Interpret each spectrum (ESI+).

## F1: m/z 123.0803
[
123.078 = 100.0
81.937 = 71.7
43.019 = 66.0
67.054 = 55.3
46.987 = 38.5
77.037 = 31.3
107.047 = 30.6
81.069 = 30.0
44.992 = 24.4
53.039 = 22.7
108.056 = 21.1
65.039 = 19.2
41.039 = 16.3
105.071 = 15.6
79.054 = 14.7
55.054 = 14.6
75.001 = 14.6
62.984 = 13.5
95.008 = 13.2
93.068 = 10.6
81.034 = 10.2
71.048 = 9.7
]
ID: Neutral losses: H2O to 105.071, C2H2O to 81.069, C3H6 to 81.034, C2H6O to 77.037. By mass alone: 79.054 C6H7+, 67.054 C5H7+, 65.039 C5H5+, 55.054 C4H7+, 53.039 C4H5+, 41.039 C3H5+.

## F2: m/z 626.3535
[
414.298 = 100.0 [C26H40NO3+]
339.265 = 14.1
415.302 = 13.1
432.307 = 11.8
238.143 = 10.2 [C13H20NO3+]
304.189 = 6.4 [C18H26NO3+]
161.132 = 5.4 [C12H17+]
453.286 = 4.4
451.325 = 4.2 [C23H47O8+]
215.182 = 4.1
149.109 = 3.6
321.257 = 3.5
239.178 = 3.1
189.157 = 3.0
125.020 = 2.9
299.134 = 2.8
425.766 = 2.8
175.144 = 2.8
566.259 = 2.7
379.035 = 2.6
216.185 = 2.6
135.116 = 2.4
]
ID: C32H52NO11+; most likely C32H51NO11 as [M+H]+. No structure assigned.
Structure candidates for C32H51NO11 [M+H]+, most likely first: Glycochenodeoxycholic acid 3-glucuronide, CC(CCC(=O)NCC(=O)O)C1CCC2C3C(O)CC4CC(OC5OC(C(=O)O)C(O)C(O)C5O)CCC4(C)C3CCC12C 0.18; CC(CCC(=O)NCC(=O)O)C1CCC2C3CCC4CC(OC5OC(C(=O)O)C(O)C(O)C5O)CCC4(C)C3CC(O)C12C (in silico) 0.04; other 0.78

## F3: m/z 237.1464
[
195.099 = 100.0 [C9H16NaO3+ (loss of C3H6)]
111.044 = 42.7 [C6H7O2+]
57.070 = 31.8 [C4H9+]
153.054 = 31.7
95.084 = 23.7 [C7H11+]
135.043 = 19.9
107.085 = 19.9 [C8H11+]
55.054 = 16.1 [C4H7+]
173.131 = 16.1
91.053 = 16.0
159.115 = 16.0
43.055 = 15.9 [C3H7+]
121.063 = 14.5 [C6H10NaO+]
81.069 = 13.7 [C6H9+]
191.104 = 13.4 [C10H16NaO2+ (loss of C2H6O)]
109.063 = 12.6 [C5H10NaO+]
125.058 = 12.0
149.133 = 11.8 [C11H17+ (loss of CH5NaO3)]
135.079 = 11.5 [C7H12NaO+]
111.078 = 11.0 [C5H12NaO+]
97.101 = 10.2 [C7H13+]
145.100 = 9.6 [C11H13+ (loss of CH9NaO3)]
]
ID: Tentative composition C12H22NaO3+. The call may need more than this one scan.

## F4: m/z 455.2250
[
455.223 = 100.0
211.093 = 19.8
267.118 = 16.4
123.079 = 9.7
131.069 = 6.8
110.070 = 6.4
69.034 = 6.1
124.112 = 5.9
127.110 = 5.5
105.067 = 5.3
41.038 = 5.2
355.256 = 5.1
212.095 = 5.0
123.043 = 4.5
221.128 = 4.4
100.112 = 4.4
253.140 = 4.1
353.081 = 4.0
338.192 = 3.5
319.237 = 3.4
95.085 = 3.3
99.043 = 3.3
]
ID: By mass alone: 124.112 C8H14N+, 100.112 C6H14N+, 95.085 C7H11+, 69.034 C4H5O+, 41.038 C3H5+.

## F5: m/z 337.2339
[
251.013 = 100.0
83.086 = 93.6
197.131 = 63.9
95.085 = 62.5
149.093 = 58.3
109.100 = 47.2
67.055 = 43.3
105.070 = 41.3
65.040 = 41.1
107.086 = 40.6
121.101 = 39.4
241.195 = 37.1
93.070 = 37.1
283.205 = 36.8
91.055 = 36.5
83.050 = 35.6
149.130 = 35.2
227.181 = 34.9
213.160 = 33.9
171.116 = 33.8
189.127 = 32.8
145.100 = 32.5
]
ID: By mass alone: 121.101 C9H13+, 107.086 C8H11+, 105.070 C8H9+, 95.085 C7H11+, 93.070 C7H9+, 83.086 C6H11+, 83.050 C5H7O+, 67.055 C5H7+.

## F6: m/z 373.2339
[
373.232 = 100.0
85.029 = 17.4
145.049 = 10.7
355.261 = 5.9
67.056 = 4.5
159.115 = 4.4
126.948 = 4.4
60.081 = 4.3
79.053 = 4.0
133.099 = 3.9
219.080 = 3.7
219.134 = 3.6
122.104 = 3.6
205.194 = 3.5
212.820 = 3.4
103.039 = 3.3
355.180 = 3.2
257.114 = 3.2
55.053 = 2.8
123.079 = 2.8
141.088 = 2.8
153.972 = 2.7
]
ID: Tentative composition C21H34NaO4+.

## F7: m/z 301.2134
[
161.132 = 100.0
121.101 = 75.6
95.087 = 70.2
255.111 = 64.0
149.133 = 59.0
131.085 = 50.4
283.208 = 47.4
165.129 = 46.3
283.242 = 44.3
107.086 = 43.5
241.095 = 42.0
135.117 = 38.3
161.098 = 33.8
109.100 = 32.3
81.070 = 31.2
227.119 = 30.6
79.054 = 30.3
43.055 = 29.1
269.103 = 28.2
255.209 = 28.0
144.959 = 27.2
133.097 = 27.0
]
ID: By mass alone: 161.132 C12H17+, 149.133 C11H17+, 133.097 C5H13N2O2+, 121.101 C9H13+, 107.086 C8H11+, 79.054 C6H7+.

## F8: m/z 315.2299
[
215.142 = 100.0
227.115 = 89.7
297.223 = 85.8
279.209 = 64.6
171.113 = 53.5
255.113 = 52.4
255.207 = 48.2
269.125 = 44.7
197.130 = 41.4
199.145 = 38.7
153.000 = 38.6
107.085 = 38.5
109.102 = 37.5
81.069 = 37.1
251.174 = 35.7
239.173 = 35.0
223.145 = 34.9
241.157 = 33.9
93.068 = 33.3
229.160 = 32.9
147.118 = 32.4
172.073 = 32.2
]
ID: Neutral losses: 2 H2O to 279.209. By mass alone: 171.113 C8H15N2O2+, 107.085 C8H11+.

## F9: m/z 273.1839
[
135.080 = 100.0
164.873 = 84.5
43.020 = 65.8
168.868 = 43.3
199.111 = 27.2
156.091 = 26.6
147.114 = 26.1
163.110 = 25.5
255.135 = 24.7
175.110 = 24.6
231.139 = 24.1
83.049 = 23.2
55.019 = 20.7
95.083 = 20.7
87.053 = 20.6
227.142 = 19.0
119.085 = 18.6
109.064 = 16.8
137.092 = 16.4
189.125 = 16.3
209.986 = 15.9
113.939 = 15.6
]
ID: Tentative composition C18H25O2+. Much of the strong signal is not assigned to this ion.

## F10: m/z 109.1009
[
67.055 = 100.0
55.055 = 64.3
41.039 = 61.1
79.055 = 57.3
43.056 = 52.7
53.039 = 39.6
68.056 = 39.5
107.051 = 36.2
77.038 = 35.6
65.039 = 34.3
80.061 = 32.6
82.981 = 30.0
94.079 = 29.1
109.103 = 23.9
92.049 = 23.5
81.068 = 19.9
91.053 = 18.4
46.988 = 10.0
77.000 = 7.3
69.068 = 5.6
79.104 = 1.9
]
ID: Tentative composition C8H13+. The call may need more than this one scan.

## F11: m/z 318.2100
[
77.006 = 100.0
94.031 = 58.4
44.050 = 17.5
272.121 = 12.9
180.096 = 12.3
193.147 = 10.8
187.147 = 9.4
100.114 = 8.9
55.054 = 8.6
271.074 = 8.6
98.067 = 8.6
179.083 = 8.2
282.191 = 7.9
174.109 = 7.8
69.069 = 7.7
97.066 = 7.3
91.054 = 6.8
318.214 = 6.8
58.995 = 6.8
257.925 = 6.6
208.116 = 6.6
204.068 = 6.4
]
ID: By mass alone: 91.054 C7H7+, 69.069 C5H9+, 55.054 C4H7+. Tentative formulas, best first: C16H32NO3S+ (44% of fragment height).

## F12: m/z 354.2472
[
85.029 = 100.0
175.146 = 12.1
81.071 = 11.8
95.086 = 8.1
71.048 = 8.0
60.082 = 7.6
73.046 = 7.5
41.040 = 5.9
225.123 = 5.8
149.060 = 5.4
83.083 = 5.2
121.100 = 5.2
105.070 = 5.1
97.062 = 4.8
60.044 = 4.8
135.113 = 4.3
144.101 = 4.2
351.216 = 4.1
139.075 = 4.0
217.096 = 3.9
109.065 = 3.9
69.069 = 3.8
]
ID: By mass alone: 105.070 C8H9+, 95.086 C7H11+, 85.029 C4H5O2+. Possible markers: 85.029 (the acylcarnitine marker). Tentative formulas, best first: C16H36NO7+ (34% of fragment height).

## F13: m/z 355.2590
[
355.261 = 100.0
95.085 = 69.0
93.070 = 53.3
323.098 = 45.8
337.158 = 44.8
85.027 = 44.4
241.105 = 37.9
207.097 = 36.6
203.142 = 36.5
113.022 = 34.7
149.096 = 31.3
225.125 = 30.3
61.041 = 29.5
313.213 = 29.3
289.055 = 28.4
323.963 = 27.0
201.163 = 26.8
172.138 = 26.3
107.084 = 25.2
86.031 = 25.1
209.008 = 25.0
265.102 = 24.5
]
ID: Neutral losses: C3H6 to 313.213. By mass alone: 149.096 C10H13O+, 95.085 C7H11+, 93.070 C7H9+.

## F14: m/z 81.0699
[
41.039 = 100.0 [C3H5+ (loss of C3H4)]
62.963 = 49.1
79.053 = 41.5
77.039 = 29.0
53.039 = 28.2 [C4H5+ (loss of C2H4)]
66.047 = 10.8
65.039 = 8.0 [C5H5+ (loss of CH4)]
65.976 = 7.8
55.055 = 6.5 [C4H7+ (loss of C2H2)]
81.070 = 5.9 [C6H9+ (precursor)]
46.967 = 3.8
77.074 = 1.1
]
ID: Tentative composition C6H9+. The call may need more than this one scan.

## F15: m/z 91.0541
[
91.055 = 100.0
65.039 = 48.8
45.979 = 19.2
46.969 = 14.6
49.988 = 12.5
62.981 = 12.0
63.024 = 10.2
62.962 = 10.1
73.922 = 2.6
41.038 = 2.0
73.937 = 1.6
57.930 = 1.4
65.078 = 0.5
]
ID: Tentative composition C7H7+. Possibly formed in the source.

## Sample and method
Organism: Homo sapiens
Acquired on: 6545 Q-TOF LC/MS
Title: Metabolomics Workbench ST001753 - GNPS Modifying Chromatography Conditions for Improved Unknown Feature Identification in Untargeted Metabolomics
